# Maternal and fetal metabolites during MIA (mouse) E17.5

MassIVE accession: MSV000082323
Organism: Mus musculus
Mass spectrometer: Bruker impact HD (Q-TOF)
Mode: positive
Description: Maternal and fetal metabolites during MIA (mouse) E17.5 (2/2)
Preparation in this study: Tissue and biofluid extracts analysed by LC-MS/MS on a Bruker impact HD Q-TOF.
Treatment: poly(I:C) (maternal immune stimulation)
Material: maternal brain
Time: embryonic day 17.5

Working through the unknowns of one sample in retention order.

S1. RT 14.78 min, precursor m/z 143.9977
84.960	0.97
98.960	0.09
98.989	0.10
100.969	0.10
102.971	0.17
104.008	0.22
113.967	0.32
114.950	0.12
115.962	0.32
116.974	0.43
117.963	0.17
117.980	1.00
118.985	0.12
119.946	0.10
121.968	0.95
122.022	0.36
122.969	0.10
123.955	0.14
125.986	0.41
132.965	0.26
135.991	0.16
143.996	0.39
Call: Reads as inorganic or metal-containing ion. (p = 0.80)

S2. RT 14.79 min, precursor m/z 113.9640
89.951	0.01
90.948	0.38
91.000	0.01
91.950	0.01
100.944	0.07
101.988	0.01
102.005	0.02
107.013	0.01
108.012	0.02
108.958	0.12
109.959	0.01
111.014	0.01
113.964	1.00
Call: Reads as inorganic or metal-containing ion. (p = 0.80)

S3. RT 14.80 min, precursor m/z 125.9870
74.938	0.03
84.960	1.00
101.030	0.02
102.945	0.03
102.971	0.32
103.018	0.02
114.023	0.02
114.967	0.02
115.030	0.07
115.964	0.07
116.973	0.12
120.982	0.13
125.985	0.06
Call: Reads as inorganic or metal-containing ion. (p = 0.80)

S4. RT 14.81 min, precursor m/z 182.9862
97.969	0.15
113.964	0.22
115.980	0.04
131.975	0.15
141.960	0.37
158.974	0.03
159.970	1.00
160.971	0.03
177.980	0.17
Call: Reads as inorganic or metal-containing ion. (p = 0.80)

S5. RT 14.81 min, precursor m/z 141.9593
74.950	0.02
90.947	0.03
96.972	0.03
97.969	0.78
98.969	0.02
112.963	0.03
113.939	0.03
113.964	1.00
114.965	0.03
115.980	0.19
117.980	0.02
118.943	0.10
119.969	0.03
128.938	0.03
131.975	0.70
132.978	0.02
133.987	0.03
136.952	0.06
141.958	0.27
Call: Reads as inorganic or metal-containing ion. (p = 0.80)

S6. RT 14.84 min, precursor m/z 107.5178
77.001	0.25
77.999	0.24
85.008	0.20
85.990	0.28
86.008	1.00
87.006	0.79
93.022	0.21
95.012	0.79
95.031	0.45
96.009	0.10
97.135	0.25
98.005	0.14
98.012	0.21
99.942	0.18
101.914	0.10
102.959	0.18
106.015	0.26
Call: Formula: undetermined. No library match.

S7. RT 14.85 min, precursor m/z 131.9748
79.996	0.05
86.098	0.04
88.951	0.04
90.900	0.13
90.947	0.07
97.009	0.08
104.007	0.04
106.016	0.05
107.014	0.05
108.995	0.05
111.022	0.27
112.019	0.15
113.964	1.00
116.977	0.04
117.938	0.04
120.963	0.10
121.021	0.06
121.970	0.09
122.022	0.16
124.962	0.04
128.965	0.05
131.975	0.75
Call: Reads as inorganic or metal-containing ion. (p = 0.80)

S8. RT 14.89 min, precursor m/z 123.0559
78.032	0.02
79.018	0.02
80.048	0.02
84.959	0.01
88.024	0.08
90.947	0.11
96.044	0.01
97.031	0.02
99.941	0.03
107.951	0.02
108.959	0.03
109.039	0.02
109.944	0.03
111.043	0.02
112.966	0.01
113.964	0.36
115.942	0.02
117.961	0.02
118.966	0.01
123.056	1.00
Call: Ion formula probably C6H7N2O+.

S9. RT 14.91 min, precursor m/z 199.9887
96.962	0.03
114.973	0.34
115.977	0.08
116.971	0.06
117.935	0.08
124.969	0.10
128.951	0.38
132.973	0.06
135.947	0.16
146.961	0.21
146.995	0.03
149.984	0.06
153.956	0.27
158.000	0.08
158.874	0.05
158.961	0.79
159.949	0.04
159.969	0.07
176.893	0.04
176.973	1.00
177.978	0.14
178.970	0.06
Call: Reads as inorganic or metal-containing ion. (p = 0.80)

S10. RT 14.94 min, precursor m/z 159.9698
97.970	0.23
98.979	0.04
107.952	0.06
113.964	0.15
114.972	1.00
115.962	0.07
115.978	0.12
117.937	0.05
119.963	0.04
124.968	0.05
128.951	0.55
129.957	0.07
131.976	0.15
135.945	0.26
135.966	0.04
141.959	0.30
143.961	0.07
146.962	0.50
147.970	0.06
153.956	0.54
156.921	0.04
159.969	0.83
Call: Reads as inorganic or metal-containing ion. (p = 0.80)

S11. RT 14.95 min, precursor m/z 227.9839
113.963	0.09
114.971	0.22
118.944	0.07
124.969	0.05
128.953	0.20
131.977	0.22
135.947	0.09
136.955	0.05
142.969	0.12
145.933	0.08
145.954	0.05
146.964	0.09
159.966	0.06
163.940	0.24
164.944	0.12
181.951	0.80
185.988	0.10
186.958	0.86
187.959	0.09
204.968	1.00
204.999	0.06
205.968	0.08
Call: Reads as inorganic or metal-containing ion. (p = 0.80)

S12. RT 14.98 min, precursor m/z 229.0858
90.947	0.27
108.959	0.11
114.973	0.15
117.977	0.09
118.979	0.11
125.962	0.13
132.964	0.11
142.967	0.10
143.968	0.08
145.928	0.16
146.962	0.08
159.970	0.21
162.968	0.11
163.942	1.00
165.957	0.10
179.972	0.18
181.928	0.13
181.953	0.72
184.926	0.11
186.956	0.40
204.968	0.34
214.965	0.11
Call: Ion formula probably C14H13O3+. The call may need more than this one scan. Much of the strong signal is not assigned to this ion.

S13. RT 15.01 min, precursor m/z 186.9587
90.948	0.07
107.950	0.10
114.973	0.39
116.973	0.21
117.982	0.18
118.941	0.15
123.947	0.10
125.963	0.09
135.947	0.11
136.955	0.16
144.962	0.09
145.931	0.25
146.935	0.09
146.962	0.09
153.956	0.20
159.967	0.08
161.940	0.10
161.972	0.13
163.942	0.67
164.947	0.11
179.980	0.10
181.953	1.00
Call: Reads as inorganic or metal-containing ion. A better scan would help confirm this. (p = 0.78)

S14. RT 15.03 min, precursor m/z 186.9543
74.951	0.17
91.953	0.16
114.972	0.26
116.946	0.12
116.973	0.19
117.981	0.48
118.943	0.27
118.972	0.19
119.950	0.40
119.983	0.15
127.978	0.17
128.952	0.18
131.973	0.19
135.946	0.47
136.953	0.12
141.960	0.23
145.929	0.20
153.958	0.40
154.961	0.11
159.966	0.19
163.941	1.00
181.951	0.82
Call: Reads as inorganic or metal-containing ion. (p = 0.80)
